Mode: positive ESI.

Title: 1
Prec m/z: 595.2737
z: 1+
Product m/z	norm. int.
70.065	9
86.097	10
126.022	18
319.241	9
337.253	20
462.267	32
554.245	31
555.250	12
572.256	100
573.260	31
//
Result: Best ion formula, uncertain: C26H47N2O9S2+. This ion alone may not settle the call. Much of the strong signal is not assigned to this ion. Eluted at 3.5 min.

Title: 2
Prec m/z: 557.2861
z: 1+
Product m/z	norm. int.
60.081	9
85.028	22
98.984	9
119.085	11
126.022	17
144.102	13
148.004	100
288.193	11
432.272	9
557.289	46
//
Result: Fragments with one fitting formula: 119.085 C9H11+, 85.028 C4H5O2+, 60.081 C3H10N+. Often a marker: 85.028 (the acylcarnitine marker); isomers are possible. Eluted at 3.5 min.

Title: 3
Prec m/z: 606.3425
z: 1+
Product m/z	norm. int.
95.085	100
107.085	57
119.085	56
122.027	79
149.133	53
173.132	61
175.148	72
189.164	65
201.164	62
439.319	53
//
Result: Candidate ion formulas, none certain: C29H53NO10P+ (score 0.09, explains 100%). Fragments with one fitting formula: 173.132 C13H17+, 149.133 C11H17+, 119.085 C9H11+, 107.085 C8H11+, 95.085 C7H11+. Eluted at 3.6 min.

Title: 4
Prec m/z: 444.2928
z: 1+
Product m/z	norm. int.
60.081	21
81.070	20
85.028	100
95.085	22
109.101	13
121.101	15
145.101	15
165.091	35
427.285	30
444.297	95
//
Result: Ion C23H42NO7+, likely [M+H]+ of C23H41NO7; structure open. Eluted at 3.6 min.
Peak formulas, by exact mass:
  60.081 = C3H10N+
  81.070 = C6H9+
  85.028 = C4H5O2+
  95.085 = C7H11+
  109.101 = C8H13+
  121.101 = C9H13+
  145.101 = C11H13+
  165.091 = C10H13O2+
  444.297 = C23H42NO7+ (precursor)

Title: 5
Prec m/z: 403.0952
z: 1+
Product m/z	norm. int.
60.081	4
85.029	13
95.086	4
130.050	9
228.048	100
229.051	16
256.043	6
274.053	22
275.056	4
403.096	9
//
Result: Candidate ion formulas, none certain: C19H19N2O6S+ (score 0.67, explains 91%); C15H19N2O11+ (score 0.17, explains 91%). The first would be C19H18N2O6S as [M+H]+. If C19H19N2O6S+: fragment formulas: 274.053 C14H12NO3S+, 256.043 C14H10NO2S+, 228.048 C13H10NOS+, 130.050 C5H8NO3+, 95.086 C7H11+, 85.029 C4H5O2+, 60.081 C3H10N+. Mass differences fit C5H7NO3 to 274.053. Eluted at 3.6 min.

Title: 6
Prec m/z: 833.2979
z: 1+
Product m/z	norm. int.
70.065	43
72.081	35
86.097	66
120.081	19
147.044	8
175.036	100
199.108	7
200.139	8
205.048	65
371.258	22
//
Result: Fragments with one fitting formula: 120.081 C8H10N+, 86.097 C5H12N+, 72.081 C4H10N+, 70.065 C4H8N+. Often a marker: 120.081 (phenylalanine immonium), 86.097 (leucine or isoleucine immonium), 70.065 (proline immonium); isomers are possible. Eluted at 3.6 min.

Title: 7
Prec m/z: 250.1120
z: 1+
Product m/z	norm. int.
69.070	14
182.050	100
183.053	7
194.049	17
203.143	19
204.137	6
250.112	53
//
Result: [M+H]+ of C11H15N5S; best candidate, uncertain: N-(3-methylbut-2-enyl)-2-methylsulfanyl-7H-purin-6-amine, CSc1nc(NCC=C(C)C)c2[nH]cnc2n1. Class: Imidazopyrimidines. Eluted at 3.6 min.
Ranked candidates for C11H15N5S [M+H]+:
  N-(3-methylbut-2-enyl)-2-methylsulfanyl-7H-purin-6-amine, CSc1nc(NCC=C(C)C)c2[nH]cnc2n1 0.67
  something else 0.33
Peak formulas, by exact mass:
  69.070 = C5H9+
  182.050 = C6H8N5S+ (loss of C5H8)
  194.049 = C7H8N5S+ (loss of C4H8)
  250.112 = C11H16N5S+ (precursor)

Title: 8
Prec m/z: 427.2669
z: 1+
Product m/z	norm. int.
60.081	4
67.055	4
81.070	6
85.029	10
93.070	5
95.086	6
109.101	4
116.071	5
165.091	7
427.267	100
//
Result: Fragments with one fitting formula: 116.071 C5H10NO2+, 109.101 C8H13+, 95.086 C7H11+, 93.070 C7H9+, 85.029 C4H5O2+, 81.070 C6H9+, 67.055 C5H7+, 60.081 C3H10N+. Often a marker: 85.029 (the acylcarnitine marker); isomers are possible. Eluted at 3.6 min.

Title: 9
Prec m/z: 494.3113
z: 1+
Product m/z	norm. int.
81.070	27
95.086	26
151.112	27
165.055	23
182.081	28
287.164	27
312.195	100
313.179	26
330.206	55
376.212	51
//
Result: Ion C27H44NO7+, likely [M+H]+ of C27H43NO7; structure open. Eluted at 3.6 min.
Peak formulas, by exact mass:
  81.070 = C6H9+
  95.086 = C7H11+
  151.112 = C10H15O+
  165.055 = C9H9O3+
  182.081 = C9H12NO3+
  287.164 = C18H23O3+
  330.206 = C20H28NO3+
  376.212 = C21H30NO5+

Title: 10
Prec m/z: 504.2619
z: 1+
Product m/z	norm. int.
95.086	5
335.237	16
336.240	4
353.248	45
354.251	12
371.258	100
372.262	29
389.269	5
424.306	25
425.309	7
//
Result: Best ion formula, uncertain: C24H42NO8S+. Eluted at 3.6 min.

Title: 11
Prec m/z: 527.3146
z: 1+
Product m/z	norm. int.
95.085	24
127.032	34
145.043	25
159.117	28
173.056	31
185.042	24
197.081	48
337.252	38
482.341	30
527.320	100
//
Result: Candidate ion formulas, none certain: C27H47N2O6S+ (score 0.57, explains 90%). The first would be C27H46N2O6S as [M+H]+. If C27H47N2O6S+: assigned ions: 197.081 C10H13O4+, 185.042 C12H9S+, 173.056 C6H9N2O4+, 159.117 C12H15+, 145.043 C5H9N2OS+, 127.032 C5H7N2S+, 95.085 C7H11+. Eluted at 3.6 min.

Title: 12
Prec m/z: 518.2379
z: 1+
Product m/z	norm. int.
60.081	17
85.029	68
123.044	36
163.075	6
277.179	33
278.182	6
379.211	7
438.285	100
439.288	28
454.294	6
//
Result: Ion C24H40NO9S+, likely [M+H]+ of C24H39NO9S; structure open. This scan alone may not settle the call. Eluted at 3.7 min.
Ranked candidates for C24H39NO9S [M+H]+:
  C[N+](C)(C)CC(CC(=O)[O-])OC(=O)CCCCCCCCCCc1cc(O)cc(OS(=O)(=O)O)c1 (in silico) 0.12
  something else 0.88
Peak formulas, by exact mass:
  60.081 = C3H10N+
  85.029 = C4H5O2+
  123.044 = C7H7O2+
  163.075 = C10H11O2+
  277.179 = C17H25O3+
  379.211 = C21H31O6+
  438.285 = C24H40NO6+ (loss of SO3)

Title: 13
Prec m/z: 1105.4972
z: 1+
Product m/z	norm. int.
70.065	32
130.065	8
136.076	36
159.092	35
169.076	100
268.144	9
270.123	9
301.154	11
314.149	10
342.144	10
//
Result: Fragments with one fitting formula: 159.092 C10H11N2+, 130.065 C9H8N+, 70.065 C4H8N+. Often a marker: 159.092 (tryptophan immonium), 70.065 (proline immonium); isomers are possible. Eluted at 3.7 min.

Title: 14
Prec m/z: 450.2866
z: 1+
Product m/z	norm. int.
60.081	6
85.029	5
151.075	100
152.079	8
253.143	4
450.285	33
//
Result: Best ion formula, uncertain: C25H40NO6+. Eluted at 3.7 min.
Peak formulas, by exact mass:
  60.081 = C3H10N+
  85.029 = C4H5O2+
  151.075 = C9H11O2+
  253.143 = C14H21O4+
  450.285 = C25H40NO6+ (precursor)

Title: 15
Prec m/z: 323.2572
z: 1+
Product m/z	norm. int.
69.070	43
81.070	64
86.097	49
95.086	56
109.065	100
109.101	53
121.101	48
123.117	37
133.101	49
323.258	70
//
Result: Fragments with one fitting formula: 133.101 C10H13+, 123.117 C9H15+, 121.101 C9H13+, 109.101 C8H13+, 95.086 C7H11+, 86.097 C5H12N+, 81.070 C6H9+, 69.070 C5H9+. Often a marker: 86.097 (leucine or isoleucine immonium); isomers are possible. Eluted at 3.7 min.

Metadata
Source: Mus musculus
MS platform: Q Exactive
Preparation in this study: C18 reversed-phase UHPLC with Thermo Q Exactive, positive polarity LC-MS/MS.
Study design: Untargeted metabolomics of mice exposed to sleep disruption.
Treatment: sleep disruption (group not specified)
Strain: C57BL/6N
Method: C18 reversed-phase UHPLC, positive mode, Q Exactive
Title: ONR MouseStudy
MassIVE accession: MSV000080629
